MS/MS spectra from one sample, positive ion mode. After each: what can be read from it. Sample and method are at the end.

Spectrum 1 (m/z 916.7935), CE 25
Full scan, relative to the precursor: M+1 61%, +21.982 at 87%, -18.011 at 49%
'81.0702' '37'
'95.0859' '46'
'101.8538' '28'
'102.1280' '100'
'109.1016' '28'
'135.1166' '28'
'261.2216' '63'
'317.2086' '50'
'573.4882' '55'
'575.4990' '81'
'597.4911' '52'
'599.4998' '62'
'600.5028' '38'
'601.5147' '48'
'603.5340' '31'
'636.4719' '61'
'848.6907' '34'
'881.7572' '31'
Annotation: Ion formula probably C57H106NO7+. This spectrum alone may not be enough to confirm it. (p = 0.64). RT = 13.9 min.
Assigned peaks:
- 81.0702 = C6H9+
- 95.0859 = C7H11+
- 109.1016 = C8H13+
- 135.1166 = C10H15+
- 261.2216 = C18H29O+
- 573.4882 = C37H65O4+
- 600.5028 = C38H66NO4+
- 603.5340 = C39H71O4+
- 881.7572 = C57H101O6+ loss of H2O + NH3

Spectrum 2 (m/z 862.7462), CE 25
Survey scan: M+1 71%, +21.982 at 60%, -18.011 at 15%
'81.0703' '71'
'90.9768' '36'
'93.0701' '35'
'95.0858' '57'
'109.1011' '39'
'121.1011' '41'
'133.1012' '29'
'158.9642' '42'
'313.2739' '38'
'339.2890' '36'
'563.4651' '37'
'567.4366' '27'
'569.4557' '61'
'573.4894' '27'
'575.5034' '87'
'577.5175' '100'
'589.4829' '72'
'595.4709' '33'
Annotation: The ion is C53H100NO7+. This scan alone may not settle the call. (p = 0.93). RT = 13.9 min.
Assigned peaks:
- 81.0703 = C6H9+
- 93.0701 = C7H9+
- 95.0858 = C7H11+
- 109.1011 = C8H13+
- 121.1011 = C9H13+
- 133.1012 = C10H13+
- 313.2739 = C19H37O3+
- 339.2890 = C21H39O3+
- 573.4894 = C37H65O4+
- 575.5034 = C37H67O4+
- 589.4829 = C37H65O5+

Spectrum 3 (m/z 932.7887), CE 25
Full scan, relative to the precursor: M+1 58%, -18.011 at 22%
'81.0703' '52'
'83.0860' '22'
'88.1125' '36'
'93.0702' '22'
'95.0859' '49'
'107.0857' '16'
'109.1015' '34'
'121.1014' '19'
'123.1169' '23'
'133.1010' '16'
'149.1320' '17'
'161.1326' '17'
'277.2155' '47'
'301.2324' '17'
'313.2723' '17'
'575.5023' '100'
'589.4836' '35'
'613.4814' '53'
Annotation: Ion formula probably C57H106NO8+. This spectrum alone may not be enough to confirm it. (p = 0.76). RT = 13.9 min.
Assigned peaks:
- 81.0703 = C6H9+
- 83.0860 = C6H11+
- 93.0702 = C7H9+
- 95.0859 = C7H11+
- 107.0857 = C8H11+
- 109.1015 = C8H13+
- 121.1014 = C9H13+
- 123.1169 = C9H15+
- 133.1010 = C10H13+
- 149.1320 = C11H17+
- 161.1326 = C12H17+
- 277.2155 = C18H29O2+
- 575.5023 = C37H67O4+
- 589.4836 = C37H65O5+

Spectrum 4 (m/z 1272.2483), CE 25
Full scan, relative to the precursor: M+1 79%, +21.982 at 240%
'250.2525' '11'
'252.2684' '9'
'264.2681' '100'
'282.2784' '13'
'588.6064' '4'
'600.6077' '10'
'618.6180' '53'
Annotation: Ion formula probably C82H163N2O6+. (p = 0.79). RT = 13.9 min.
Assigned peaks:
- 250.2525 = C17H32N+
- 252.2684 = C17H34N+
- 264.2681 = C18H34N+

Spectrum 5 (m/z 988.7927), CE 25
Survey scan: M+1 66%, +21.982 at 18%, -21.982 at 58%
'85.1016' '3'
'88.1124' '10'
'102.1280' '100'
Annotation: Fragments with one fitting formula: 102.1280 C6H16N+, 88.1124 C5H14N+. RT = 13.9 min

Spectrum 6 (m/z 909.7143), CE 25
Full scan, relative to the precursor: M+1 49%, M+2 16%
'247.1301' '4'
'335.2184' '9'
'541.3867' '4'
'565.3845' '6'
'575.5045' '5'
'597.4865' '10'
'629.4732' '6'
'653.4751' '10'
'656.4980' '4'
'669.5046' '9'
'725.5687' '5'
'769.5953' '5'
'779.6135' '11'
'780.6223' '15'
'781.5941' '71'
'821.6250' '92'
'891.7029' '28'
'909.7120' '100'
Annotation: Ion formula probably C55H98NaO8+. RT = 13.9 min.
Assigned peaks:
- 247.1301 = C13H20NaO3+
- 335.2184 = C18H32NaO4+
- 541.3867 = C32H54NaO5+
- 653.4751 = C39H66NaO6+
- 725.5687 = C44H78NaO6+
- 769.5953 = C46H82NaO7+
- 780.6223 = C48H85NaO6+•
- 781.5941 = C47H82NaO7+
- 821.6250 = C50H86NaO7+ loss of C5H12O
- 891.7029 = C55H96NaO7+ loss of H2O
- 909.7120 = C55H98NaO8+ precursor

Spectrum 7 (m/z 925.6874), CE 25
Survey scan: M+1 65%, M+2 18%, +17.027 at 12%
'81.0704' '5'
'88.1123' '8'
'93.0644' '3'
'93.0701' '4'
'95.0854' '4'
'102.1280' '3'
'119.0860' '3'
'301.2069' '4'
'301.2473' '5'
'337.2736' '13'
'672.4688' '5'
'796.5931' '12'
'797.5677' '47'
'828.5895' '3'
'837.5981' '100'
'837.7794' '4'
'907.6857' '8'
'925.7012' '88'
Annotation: Ion formula probably C55H98KO8+. This ion alone may not settle the call. RT = 13.9 min

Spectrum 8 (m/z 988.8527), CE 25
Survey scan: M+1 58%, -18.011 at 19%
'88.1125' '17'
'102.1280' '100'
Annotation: Fragments with one fitting formula: 102.1280 C6H16N+, 88.1125 C5H14N+. RT = 13.9 min

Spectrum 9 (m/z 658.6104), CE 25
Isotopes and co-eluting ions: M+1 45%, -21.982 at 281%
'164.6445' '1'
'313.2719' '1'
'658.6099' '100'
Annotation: The ion is C41H81NNaO3+. This ion alone may not settle the call. RT = 13.9 min

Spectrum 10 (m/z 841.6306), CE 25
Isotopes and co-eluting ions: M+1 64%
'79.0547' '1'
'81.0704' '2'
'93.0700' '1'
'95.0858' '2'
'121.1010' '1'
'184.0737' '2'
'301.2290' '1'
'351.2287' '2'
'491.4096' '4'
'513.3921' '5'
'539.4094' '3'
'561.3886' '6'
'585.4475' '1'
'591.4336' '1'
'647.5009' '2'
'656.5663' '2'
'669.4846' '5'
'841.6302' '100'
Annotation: The ion is C53H86NaO6+. Class: Glycerolipids. This ion alone may not settle the call. (p = 0.93). RT = 13.9 min.
Assigned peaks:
- 79.0547 = C6H7+
- 81.0704 = C6H9+
- 93.0700 = C7H9+
- 95.0858 = C7H11+
- 121.1010 = C9H13+
- 184.0737 = C9H12O4+•
- 351.2287 = C22H32NaO2+
- 513.3921 = C31H54NaO4+
- 585.4475 = C35H62NaO5+
- 647.5009 = C41H68NaO4+
- 669.4846 = C43H66NaO4+
- 841.6302 = C53H86NaO6+ precursor

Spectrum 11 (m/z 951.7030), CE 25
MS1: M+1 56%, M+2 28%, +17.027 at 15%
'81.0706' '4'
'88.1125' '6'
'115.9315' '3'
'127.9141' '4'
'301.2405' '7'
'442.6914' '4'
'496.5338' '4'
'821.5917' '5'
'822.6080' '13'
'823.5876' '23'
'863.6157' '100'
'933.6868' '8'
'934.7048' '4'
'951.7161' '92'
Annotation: Ion formula probably C57H100KO8+. RT = 13.9 min.
Assigned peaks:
- 81.0706 = C6H9+
- 823.5876 = C49H84KO7+
- 863.6157 = C52H88KO7+ loss of C5H12O
- 951.7161 = C57H100KO8+ precursor

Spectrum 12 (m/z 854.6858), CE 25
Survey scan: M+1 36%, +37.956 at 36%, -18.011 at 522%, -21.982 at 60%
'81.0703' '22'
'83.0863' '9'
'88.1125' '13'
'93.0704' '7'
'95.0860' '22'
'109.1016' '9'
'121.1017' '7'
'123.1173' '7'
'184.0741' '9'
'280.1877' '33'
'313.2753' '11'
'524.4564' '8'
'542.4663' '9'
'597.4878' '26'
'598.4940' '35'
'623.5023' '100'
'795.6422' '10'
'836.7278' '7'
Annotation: Fragments with one fitting formula: 123.1173 C9H15+, 121.1017 C9H13+, 109.1016 C8H13+, 95.0860 C7H11+, 93.0704 C7H9+, 88.1125 C5H14N+, 83.0863 C6H11+, 81.0703 C6H9+. RT = 13.9 min

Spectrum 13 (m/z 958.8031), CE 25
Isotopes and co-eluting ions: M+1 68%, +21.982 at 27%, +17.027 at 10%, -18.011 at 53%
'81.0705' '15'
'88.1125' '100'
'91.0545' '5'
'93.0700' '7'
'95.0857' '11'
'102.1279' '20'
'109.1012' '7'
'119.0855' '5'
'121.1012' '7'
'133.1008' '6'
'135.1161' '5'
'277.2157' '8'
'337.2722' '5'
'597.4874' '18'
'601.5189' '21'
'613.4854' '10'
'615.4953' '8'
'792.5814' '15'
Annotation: Fragments with one fitting formula: 133.1008 C10H13+, 121.1012 C9H13+, 119.0855 C9H11+, 109.1012 C8H13+, 102.1279 C6H16N+, 95.0857 C7H11+, 93.0700 C7H9+, 91.0545 C7H7+, 88.1125 C5H14N+, 81.0705 C6H9+. RT = 13.9 min

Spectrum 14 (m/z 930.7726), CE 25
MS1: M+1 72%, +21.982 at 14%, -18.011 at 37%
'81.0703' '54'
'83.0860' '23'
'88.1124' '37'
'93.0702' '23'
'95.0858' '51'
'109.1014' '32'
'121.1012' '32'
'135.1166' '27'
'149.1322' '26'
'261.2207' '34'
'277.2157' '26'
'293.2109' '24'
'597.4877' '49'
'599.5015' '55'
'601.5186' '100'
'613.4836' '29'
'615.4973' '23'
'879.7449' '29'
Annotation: Ion formula probably C57H104NO8+. (p = 0.80). RT = 13.9 min.
Assigned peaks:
- 81.0703 = C6H9+
- 83.0860 = C6H11+
- 93.0702 = C7H9+
- 95.0858 = C7H11+
- 109.1014 = C8H13+
- 121.1012 = C9H13+
- 135.1166 = C10H15+
- 149.1322 = C11H17+
- 261.2207 = C18H29O+
- 277.2157 = C18H29O2+
- 293.2109 = C18H29O3+
- 597.4877 = C39H65O4+
- 601.5186 = C39H69O4+
- 613.4836 = C39H65O5+
- 615.4973 = C39H67O5+

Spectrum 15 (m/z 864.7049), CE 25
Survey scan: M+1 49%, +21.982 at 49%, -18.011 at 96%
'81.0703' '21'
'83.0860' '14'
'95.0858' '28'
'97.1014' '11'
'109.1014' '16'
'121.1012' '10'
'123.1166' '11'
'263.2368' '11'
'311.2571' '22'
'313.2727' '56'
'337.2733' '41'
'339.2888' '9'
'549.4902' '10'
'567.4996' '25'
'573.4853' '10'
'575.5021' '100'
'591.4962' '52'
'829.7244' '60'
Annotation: Fragments with one fitting formula: 123.1166 C9H15+, 121.1012 C9H13+, 109.1014 C8H13+, 97.1014 C7H13+, 95.0858 C7H11+, 83.0860 C6H11+, 81.0703 C6H9+. RT = 13.9 min

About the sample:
Sample origin: Mus musculus
Mass spectrometer: Thermo Q Exactive Plus Orbitrap
Method: positive mode, reversed phase C18
Treatment: 24 h fasting, no NAC
Material: liver
Genotype: wild type
Sample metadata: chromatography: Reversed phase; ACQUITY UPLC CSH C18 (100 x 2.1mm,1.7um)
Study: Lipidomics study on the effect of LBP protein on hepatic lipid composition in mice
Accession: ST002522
